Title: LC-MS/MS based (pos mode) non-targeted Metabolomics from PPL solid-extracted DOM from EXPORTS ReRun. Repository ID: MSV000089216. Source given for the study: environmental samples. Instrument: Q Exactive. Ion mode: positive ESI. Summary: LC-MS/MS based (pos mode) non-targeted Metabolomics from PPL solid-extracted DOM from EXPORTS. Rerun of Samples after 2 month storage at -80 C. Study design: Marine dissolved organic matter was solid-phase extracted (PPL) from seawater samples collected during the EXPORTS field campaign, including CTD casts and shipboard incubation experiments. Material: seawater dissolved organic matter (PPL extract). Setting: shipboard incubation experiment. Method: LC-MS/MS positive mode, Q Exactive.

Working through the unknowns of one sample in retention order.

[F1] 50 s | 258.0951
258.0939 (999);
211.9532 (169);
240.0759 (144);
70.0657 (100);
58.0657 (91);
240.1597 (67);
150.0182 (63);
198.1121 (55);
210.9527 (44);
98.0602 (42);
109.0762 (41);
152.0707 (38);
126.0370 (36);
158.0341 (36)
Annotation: Ion formula C9H17NNaO6+; adduct and structure open. Another ion of the same compound would help confirm this.

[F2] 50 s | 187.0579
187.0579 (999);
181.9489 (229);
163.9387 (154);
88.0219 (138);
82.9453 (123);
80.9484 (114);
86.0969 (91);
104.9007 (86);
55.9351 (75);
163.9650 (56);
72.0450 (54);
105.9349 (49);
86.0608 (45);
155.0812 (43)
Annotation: Unassigned.

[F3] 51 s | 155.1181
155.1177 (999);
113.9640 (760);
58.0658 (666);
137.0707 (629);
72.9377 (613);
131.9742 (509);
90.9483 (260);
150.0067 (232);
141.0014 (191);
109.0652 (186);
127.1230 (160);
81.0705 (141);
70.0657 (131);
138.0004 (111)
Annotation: Tentative composition C8H15N2O+. Some main peaks are unassigned, so the spectrum may be mixed.

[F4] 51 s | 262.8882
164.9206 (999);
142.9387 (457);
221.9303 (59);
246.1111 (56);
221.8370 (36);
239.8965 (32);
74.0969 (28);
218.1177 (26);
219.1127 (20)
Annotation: Reads as inorganic or metal-containing ion.

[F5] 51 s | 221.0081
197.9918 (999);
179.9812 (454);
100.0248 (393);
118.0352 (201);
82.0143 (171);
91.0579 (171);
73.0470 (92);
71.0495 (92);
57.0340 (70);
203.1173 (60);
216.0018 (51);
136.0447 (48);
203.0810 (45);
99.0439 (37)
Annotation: Unassigned.

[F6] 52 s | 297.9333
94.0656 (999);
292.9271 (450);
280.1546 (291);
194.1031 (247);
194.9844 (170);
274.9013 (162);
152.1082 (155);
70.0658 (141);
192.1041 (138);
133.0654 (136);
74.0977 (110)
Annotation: Reads as inorganic or metal-containing ion. A better scan would help confirm this.

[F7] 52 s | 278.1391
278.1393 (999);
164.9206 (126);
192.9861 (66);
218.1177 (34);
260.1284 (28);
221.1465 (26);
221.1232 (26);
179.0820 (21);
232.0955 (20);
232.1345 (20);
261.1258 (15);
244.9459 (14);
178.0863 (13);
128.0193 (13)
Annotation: Tentative composition C15H20NO4+.

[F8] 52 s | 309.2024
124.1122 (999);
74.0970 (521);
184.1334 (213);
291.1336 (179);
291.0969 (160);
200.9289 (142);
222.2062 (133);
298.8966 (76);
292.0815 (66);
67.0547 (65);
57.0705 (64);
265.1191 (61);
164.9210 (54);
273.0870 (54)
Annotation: By mass alone: 74.0970 C4H12N+, 67.0547 C5H7+. Ranked ion formulas (unconfirmed): C13H29N2O6+, score 0.18.

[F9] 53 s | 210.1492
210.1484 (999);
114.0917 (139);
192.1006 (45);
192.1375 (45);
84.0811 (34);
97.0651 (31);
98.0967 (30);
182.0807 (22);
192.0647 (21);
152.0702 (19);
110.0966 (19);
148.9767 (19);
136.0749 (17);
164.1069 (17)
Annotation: Ion formula C12H20NO2+; adduct and structure open. A better scan would help confirm this.
Assigned peaks: 210.1484 C12H20NO2+ (precursor) | 164.1069 C10H14NO+ (C2H6O lost) | 152.0702 C8H10NO2+ (C4H10 lost) | 114.0917 C6H12NO+ (C6H8O lost) | 110.0966 C7H12N+ | 98.0967 C6H12N+ | 97.0651 C6H9O+ | 84.0811 C5H10N+

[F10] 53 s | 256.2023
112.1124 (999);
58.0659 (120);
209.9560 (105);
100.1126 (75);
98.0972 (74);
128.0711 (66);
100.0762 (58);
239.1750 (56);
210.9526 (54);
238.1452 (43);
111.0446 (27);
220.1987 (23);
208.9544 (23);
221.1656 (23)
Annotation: C13H26N3O2+; most likely C13H25N3O2 as [M+H]+. No structure assigned.
Assigned peaks: 128.0711 C6H10NO2+ | 112.1124 C7H14N+ | 100.1126 C6H14N+ | 100.0762 C5H10NO+ | 98.0972 C6H12N+ | 58.0659 C3H8N+

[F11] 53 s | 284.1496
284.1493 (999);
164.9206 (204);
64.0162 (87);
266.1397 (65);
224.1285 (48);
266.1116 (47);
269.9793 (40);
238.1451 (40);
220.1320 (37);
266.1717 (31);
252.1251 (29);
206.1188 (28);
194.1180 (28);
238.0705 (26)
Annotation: Tentative composition C14H22NO5+. Another ion of the same compound would help confirm this.

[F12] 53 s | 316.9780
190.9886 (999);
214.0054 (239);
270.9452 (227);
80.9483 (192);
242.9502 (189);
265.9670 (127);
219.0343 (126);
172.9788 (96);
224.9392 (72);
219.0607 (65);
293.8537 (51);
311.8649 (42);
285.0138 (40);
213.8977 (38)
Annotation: Reads as inorganic or metal-containing ion.

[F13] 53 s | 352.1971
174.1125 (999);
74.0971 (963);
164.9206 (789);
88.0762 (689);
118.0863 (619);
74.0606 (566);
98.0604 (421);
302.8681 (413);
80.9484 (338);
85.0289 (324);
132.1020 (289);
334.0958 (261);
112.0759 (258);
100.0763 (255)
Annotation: C15H30NO8+; most likely C15H29NO8 as [M+H]+. No structure assigned.
Chance of each structure for C15H29NO8 [M+H]+: 0.10 COC1OC(C)C(OC2OC(C)C(O)C(O)C2O)C(N(C)C)C1O (in silico) | 0.03 COC1OC(C)C(O)C(O)C1OC1OC(C)C(O)C(N(C)C)C1O (in silico) | 0.87 something else
Assigned peaks: 174.1125 C8H16NO3+ | 132.1020 C6H14NO2+ | 118.0863 C5H12NO2+ | 112.0759 C6H10NO+ | 100.0763 C5H10NO+ | 98.0604 C5H8NO+ | 88.0762 C4H10NO+ | 85.0289 C4H5O2+ | 74.0971 C4H12N+ | 74.0606 C3H8NO+

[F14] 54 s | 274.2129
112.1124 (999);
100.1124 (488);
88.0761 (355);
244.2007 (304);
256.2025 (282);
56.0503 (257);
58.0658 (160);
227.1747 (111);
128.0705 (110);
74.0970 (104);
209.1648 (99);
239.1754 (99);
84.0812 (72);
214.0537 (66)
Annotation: Tentative composition C13H28N3O3+. Another ion of the same compound would help confirm this.
Assigned peaks: 256.2025 C13H26N3O2+ (H2O lost) | 239.1754 C13H23N2O2+ (H2O + NH3 lost) | 209.1648 C12H21N2O+ (CH7NO2 lost) | 128.0705 C6H10NO2+ | 112.1124 C7H14N+ | 100.1124 C6H14N+ | 88.0761 C4H10NO+ | 84.0812 C5H10N+ | 74.0970 C4H12N+ | 58.0658 C3H8N+ | 56.0503 C3H6N+

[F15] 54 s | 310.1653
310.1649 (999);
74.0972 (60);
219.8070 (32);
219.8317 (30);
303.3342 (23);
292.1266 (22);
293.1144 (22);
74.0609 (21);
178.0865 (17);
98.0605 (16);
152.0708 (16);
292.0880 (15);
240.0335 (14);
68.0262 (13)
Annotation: Tentative composition C16H24NO5+. A better scan would help confirm this.
